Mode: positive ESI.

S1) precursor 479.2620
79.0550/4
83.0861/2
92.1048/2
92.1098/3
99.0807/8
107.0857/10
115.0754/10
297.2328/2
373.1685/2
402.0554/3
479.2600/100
Fragments with one fitting formula: 115.0754 C6H11O2+, 107.0857 C8H11+, 99.0807 C6H11O+, 83.0861 C6H11+, 79.0550 C6H7+. Ranked ion formulas (unconfirmed): C24H40NaO8+ (62% of fragment height). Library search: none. Eluted at 1.1 min.

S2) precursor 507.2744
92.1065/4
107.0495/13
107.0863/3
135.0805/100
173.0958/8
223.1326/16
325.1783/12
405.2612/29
Fragments with one fitting formula: 135.0805 C9H11O+, 107.0495 C7H7O+. No formula scored well. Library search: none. Eluted at 1.1 min.

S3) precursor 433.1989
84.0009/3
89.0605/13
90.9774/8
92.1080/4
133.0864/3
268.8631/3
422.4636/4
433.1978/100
Fragments with one fitting formula: 133.0864 C6H13O3+, 89.0605 C4H9O2+. Often a marker: 133.0864 (polyethylene glycol unit), 89.0605 (polyethylene glycol unit); isomers are possible. No formula scored well. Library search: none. Eluted at 1.1 min.

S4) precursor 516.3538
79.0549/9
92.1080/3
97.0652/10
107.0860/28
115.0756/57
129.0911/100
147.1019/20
Ranked ion formulas (unconfirmed): C27H50NO8+ (79% of fragment height). Assuming C27H50NO8+: fragments: 147.1019 C7H15O3+, 129.0911 C7H13O2+, 115.0756 C6H11O2+, 107.0860 C8H11+, 97.0652 C6H9O+, 79.0549 C6H7+. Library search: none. Eluted at 1.2 min.

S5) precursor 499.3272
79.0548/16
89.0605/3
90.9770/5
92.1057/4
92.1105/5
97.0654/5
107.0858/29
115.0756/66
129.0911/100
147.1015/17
Ranked ion formulas (unconfirmed): C27H47O8+ (66% of fragment height). Assuming C27H47O8+: main product ions: 147.1015 C7H15O3+, 129.0911 C7H13O2+, 115.0756 C6H11O2+, 107.0858 C8H11+, 97.0654 C6H9O+, 79.0548 C6H7+. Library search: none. Eluted at 1.2 min.

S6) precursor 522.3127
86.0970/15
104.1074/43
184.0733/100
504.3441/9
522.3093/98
Fragments with one fitting formula: 104.1074 C5H14NO+, 86.0970 C5H12N+. Often a marker: 104.1074 (choline); isomers are possible. No formula scored well. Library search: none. Eluted at 1.2 min.

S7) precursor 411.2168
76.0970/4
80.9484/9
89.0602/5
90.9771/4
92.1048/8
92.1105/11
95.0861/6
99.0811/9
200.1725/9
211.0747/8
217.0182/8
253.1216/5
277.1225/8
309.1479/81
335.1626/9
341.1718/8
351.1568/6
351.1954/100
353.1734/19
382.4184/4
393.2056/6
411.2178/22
Fragments with one fitting formula: 99.0811 C6H11O+, 95.0861 C7H11+, 89.0602 C4H9O2+. No formula scored well. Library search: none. Eluted at 1.2 min.

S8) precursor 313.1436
91.0548/100 = C7H7+
149.0233/47 = C8H5O3+
[M+H]+ of C19H20O4; probably Benzyl butyl phthalate, CCCCOC(=O)c1ccccc1C(=O)OCc1ccccc1 or a near isomer. Likely class: Benzene and substituted derivatives. Confidence 0.86. Eluted at 1.2 min.
Chance of each structure for C19H20O4 [M+H]+: Benzyl butyl phthalate, CCCCOC(=O)c1ccccc1C(=O)OCc1ccccc1 0.86; none of these 0.14

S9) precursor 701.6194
92.1095/3
105.0702/19 = C8H9+
117.0702/9 = C9H9+
131.0852/15 = C10H11+
145.1012/7 = C11H13+
184.0726/3
355.2995/13
367.2990/6
384.3257/100
401.3522/45
665.5974/8
Tentative composition C44H81N2O4+. Likely class: Fatty Acyls. Confidence 0.67. Eluted at 1.3 min.
Chance of each structure for C44H80N2O4 [M+H]+: CCCCCCC(O)CCCCCCCCCCC(=O)NCc1cccc(CNC(=O)CCCCCCCCCCC(O)CCCCCC)c1 0.33; none of these 0.67

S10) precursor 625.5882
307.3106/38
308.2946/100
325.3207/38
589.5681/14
Composition C38H77N2O4+; not identified further. Eluted at 1.3 min.

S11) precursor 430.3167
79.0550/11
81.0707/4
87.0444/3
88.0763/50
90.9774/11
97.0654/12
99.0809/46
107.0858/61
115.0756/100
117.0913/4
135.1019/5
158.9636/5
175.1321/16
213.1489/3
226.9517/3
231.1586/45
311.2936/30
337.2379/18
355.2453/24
Ranked ion formulas (unconfirmed): C23H44NO6+ (65% of fragment height). Assuming C23H44NO6+: assigned ions: 337.2379 C20H33O4+, 135.1019 C6H15O3+, 117.0913 C6H13O2+, 115.0756 C6H11O2+, 107.0858 C8H11+, 99.0809 C6H11O+, 97.0654 C6H9O+, 88.0763 C4H10NO+, 81.0707 C6H9+, 79.0550 C6H7+. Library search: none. Eluted at 1.3 min.

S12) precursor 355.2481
79.0550/26 = C6H7+
81.0706/13 = C6H9+
88.0763/25
89.0795/8
92.1066/3
97.0655/15 = C6H9O+
98.9846/15
99.0810/32 = C6H11O+
107.0859/39 = C8H11+
109.1013/8 = C8H13+
115.0757/100 = C6H11O2+
117.0702/3
117.0911/4
135.1017/4 = C6H15O3+
213.1483/11
231.1590/49 = C12H23O4+
337.2368/10
355.2491/8 = C20H35O5+ (precursor)
Tentative composition C20H35O5+. Confidence 0.89. Eluted at 1.4 min.

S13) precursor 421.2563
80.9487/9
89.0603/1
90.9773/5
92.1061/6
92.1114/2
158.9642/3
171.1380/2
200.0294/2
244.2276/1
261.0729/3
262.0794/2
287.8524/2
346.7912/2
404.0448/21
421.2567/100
Tentative composition C20H33N6O4+. The call may need more than this one scan. Eluted at 1.4 min.

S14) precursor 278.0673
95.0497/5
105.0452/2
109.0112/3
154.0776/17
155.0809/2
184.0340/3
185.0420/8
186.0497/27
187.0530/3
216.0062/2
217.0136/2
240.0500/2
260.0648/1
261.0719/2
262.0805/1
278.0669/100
Fragments with one fitting formula: 95.0497 C6H7O+. No formula scored well. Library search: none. Eluted at 1.4 min.

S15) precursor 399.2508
83.0862/33 = C6H11+
92.1083/11
98.9847/26 = H4O4P+
101.0965/64 = C6H13O+ (piece *CCOCCCC)
125.0002/11 = C2H6O4P+
143.0104/23 = C2H8O5P+
194.9365/5
199.0728/100 = C6H16O5P+
296.2958/4
299.1620/21 = C12H28O6P+ (piece *OP(=O)(OCCOCCCC)OCCOCCCC)
399.2501/78 = C18H40O7P+ (precursor)
[M+H]+ of C18H39O7P, probably Tri(butoxyethyl)phosphate, CCCCOCCOP(=O)(OCCOCCCC)OCCOCCCC. Likely class: Organic phosphoric acids and derivatives. Confidence 0.88. Eluted at 1.5 min.
Chance of each structure for C18H39O7P [M+H]+: Tri(butoxyethyl)phosphate, CCCCOCCOP(=O)(OCCOCCCC)OCCOCCCC 0.88; none of these 0.12

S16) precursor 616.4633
83.0861/4 = C6H11+
85.1020/33 = C6H13+
87.0446/5 = C4H7O2+
88.8723/4
89.0604/100 = C4H9O2+
92.1047/4
92.1096/9
111.0809/5 = C7H11O+
117.0911/5 = C6H13O2+
133.0859/59 = C6H13O3+
177.1116/17
276.8351/4
541.7938/4
[M+NH4]+ of C30H62O11; a weak lead is CCCCCCCCCCOCCOCCOCCOCCOCCOCCOCCOCCOCCOCCO or something close to it. Likely class: Organooxygen compounds. Confidence 0.52. Eluted at 1.5 min.
Chance of each structure for C30H62O11 [M+NH4]+: CCCCCCCCCCOCCOCCOCCOCCOCCOCCOCCOCCOCCOCCO 0.36; none of these 0.64

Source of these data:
Sample origin: Homo sapiens
MS platform: Exactive (Thermo Scientific)
Extract: chloroform/methanol
Strain: HepG2
Treatment: untreated control
Material: hepatoma cells
Title: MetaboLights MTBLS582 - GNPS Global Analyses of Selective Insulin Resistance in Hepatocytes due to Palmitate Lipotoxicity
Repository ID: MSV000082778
